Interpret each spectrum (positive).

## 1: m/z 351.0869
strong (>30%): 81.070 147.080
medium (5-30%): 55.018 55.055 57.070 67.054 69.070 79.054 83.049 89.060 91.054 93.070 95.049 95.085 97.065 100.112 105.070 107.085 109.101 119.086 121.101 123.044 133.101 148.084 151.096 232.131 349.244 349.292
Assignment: By mass alone: 133.101 C10H13+, 121.101 C9H13+, 119.086 C9H11+, 109.101 C8H13+, 107.085 C8H11+, 105.070 C8H9+, 100.112 C6H14N+, 95.085 C7H11+, 93.070 C7H9+, 91.054 C7H7+, 89.060 C4H9O2+, 81.070 C6H9+, 79.054 C6H7+, 69.070 C5H9+, 67.054 C5H7+, 57.070 C4H9+, 55.055 C4H7+, 55.018 C3H3O+. RT 7.6 min.

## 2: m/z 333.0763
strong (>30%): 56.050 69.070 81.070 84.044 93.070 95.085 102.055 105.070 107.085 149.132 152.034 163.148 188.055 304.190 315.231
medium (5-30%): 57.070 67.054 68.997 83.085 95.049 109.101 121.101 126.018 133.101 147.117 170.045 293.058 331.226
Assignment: Ion formula probably C20H13O5+. This spectrum alone may not be enough to confirm it. RT 7.6 min.

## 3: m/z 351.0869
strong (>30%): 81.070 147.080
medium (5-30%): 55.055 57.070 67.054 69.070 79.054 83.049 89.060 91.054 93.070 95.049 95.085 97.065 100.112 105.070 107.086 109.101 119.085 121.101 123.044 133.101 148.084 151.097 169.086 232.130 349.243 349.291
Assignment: By mass alone: 133.101 C10H13+, 121.101 C9H13+, 119.085 C9H11+, 109.101 C8H13+, 107.086 C8H11+, 105.070 C8H9+, 100.112 C6H14N+, 95.085 C7H11+, 93.070 C7H9+, 91.054 C7H7+, 89.060 C4H9O2+, 81.070 C6H9+, 79.054 C6H7+, 69.070 C5H9+, 67.054 C5H7+, 57.070 C4H9+, 55.055 C4H7+. RT 7.6 min.

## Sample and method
Instrument: Q Exactive
Run type: pooled QC
Method: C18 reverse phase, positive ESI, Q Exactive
Title: Chemical and Genetic Fungal Diversity
